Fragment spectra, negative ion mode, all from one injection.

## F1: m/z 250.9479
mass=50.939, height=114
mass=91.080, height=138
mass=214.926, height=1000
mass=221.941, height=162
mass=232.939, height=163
Losses from the precursor: H2O to 232.939, 2 H2O to 214.926. Ranked ion formulas (unconfirmed): C8H9BrClO2- (56% of fragment height). If right, neutral C8H10BrClO2, [M-H]-. If C8H9BrClO2-: main product ions: 232.939 C8H7BrClO-, 214.926 C8H5BrCl-. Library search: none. It comes off at 17.1 min. Collision energy 35.

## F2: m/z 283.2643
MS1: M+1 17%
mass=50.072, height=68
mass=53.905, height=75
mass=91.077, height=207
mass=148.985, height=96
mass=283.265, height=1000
Best ion formula, uncertain: C18H35O2-. It comes off at 17.4 min. Collision energy 35.

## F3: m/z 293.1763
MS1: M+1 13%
mass=193.159, height=138 (C13H21O- loss of C4H4O3)
mass=220.147, height=531
mass=221.155, height=1000 (C14H21O2- loss of C3H4O2)
mass=236.106, height=673
mass=270.075, height=142
Tentatively CC(C)(C)C1=CC(O)(CCC(=O)O)C=C(C(C)(C)C)C1=O or a related isomer (C17H26O4, [M-H]-). It comes off at 17.4 min. Collision energy 35.
Ranked candidates for C17H26O4 [M-H]-: CC(C)(C)C1=CC(O)(CCC(=O)O)C=C(C(C)(C)C)C1=O 0.34; 2-(3,5-ditert-butyl-4-hydroxyphenoxy)propanoic acid, CC(Oc1cc(C(C)(C)C)c(O)c(C(C)(C)C)c1)C(=O)O 0.10; something else 0.56

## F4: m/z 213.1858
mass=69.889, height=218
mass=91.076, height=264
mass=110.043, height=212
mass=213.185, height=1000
Best ion formula, uncertain: C13H25O2-. The spectrum may be mixed. It comes off at 16.8 min. Collision energy 35.

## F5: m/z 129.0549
mass=58.993, height=497
mass=59.013, height=271 (C2H3O2- loss of C4H6O)
mass=68.994, height=281
mass=75.915, height=114
mass=83.049, height=449 (C5H7O- loss of CH2O2)
mass=85.028, height=580 (C4H5O2- loss of C2H4O)
mass=85.065, height=318 (C5H9O- loss of CO2)
mass=86.038, height=141
mass=91.076, height=176
mass=107.865, height=113
mass=111.044, height=584 (C6H7O2- loss of H2O)
mass=129.055, height=1000 (precursor)
Best ion formula, uncertain: C6H9O3-. The spectrum may be mixed. It comes off at 17.4 min. Collision energy 35.

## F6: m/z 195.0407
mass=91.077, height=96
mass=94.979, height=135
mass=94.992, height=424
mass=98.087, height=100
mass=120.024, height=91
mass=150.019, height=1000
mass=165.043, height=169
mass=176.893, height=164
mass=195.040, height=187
Losses from the precursor: CH3NO to 150.019. Formula: undetermined. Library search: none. It comes off at 17.1 min. Collision energy 35.

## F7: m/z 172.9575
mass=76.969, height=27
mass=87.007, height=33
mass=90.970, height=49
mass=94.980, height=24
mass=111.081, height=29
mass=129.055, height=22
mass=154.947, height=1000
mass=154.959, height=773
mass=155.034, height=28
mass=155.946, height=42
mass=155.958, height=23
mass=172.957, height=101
Reads as inorganic or metal-containing ion. The spectrum may be mixed. It comes off at 17.4 min. Collision energy 35.

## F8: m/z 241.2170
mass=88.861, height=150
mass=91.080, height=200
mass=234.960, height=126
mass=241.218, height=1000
Best ion formula, uncertain: C15H29O2-. The spectrum may be mixed. It comes off at 17.4 min. Collision energy 35.

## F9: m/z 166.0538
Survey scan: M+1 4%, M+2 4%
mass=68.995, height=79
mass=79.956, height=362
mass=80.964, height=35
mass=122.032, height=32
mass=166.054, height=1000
Ranked ion formulas (unconfirmed): C5H12NO3S- (59% of fragment height). If right, neutral C5H13NO3S, [M-H]-. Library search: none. It comes off at 17.3 min. Collision energy 35.

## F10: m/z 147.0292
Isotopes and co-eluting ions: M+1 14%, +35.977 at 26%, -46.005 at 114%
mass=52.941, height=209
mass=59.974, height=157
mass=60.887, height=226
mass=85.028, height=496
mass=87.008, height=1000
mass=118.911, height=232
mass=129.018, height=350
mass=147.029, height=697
Losses from the precursor: H2O to 129.018, C2H4O2 to 87.008. Fragments with one fitting formula: 87.008 C3H3O3-. Formula: undetermined. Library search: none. It comes off at 17.0 min. Collision energy 35.

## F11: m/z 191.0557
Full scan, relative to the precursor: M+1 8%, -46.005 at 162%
mass=56.973, height=98
mass=73.029, height=128 (C3H5O2- loss of C4H6O4)
mass=85.028, height=161 (C4H5O2- loss of C3H6O4)
mass=87.008, height=331 (C3H3O3- loss of C4H8O3)
mass=97.981, height=113
mass=111.008, height=341 (C5H3O3- loss of C2H8O3)
mass=111.044, height=175 (C6H7O2- loss of CH4O4)
mass=129.056, height=116 (C6H9O3- loss of CH2O3)
mass=152.064, height=122
mass=155.035, height=306 (C7H7O4- loss of 2 H2O)
mass=163.181, height=120
mass=173.045, height=1000 (C7H9O5- loss of H2O)
Best ion formula, uncertain: C7H11O6-. It comes off at 17.0 min. Collision energy 35.

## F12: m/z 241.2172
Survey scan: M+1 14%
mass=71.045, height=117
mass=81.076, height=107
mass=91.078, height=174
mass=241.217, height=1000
Best ion formula, uncertain: C15H29O2-. It comes off at 16.9 min. Collision energy 35.

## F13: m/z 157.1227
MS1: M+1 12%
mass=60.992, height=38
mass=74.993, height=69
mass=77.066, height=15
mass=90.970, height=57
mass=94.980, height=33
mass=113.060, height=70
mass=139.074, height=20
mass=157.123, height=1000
Best ion formula, uncertain: C9H17O2-. It comes off at 16.9 min. Collision energy 35.

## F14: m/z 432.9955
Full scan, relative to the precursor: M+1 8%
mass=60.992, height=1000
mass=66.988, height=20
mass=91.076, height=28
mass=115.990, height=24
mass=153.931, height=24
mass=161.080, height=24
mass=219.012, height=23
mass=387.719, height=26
Ranked ion formulas (unconfirmed): C12H11N4O10P2- (85% of fragment height). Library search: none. It comes off at 17.0 min. Collision energy 35.

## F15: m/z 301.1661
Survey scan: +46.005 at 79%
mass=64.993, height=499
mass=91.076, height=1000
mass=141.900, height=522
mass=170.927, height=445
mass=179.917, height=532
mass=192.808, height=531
Best ion formula, uncertain: C15H25O6-. Some main peaks are unassigned, so the spectrum may be mixed. It comes off at 17.0 min. Collision energy 35.

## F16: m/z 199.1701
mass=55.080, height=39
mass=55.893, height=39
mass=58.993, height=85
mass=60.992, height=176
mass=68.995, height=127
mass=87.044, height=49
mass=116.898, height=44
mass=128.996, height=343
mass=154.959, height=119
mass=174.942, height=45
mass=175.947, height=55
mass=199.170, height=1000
Composition C12H23O2-; not identified further. The spectrum may be mixed. It comes off at 16.9 min. Collision energy 35.

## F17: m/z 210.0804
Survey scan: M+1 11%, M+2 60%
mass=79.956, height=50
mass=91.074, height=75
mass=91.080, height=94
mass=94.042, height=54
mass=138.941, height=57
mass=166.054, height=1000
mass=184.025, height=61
Ranked ion formulas (unconfirmed): C7H16NO4S- (58% of fragment height). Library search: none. It comes off at 17.4 min. Collision energy 35.

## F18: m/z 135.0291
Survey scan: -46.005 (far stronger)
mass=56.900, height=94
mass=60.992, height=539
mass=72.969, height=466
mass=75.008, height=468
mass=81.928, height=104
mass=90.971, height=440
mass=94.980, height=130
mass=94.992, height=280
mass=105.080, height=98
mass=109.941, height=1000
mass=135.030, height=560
Losses from the precursor: C2H4O2 to 75.008. Fragments with one fitting formula: 75.008 C2H3O3-. Formula: undetermined. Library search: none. It comes off at 17.1 min. Collision energy 35.

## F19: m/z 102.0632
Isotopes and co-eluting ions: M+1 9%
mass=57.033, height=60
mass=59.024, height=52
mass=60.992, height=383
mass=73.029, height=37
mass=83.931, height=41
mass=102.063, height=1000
Formula: undetermined. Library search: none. It comes off at 17.3 min. Collision energy 35.

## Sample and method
Sample origin: Mus musculus
Instrument: Thermo Q Exactive Orbitrap
Sample metadata: treatment: IL-2 and IL-15 stimulation; material: primary NK cells from spleen
Dataset: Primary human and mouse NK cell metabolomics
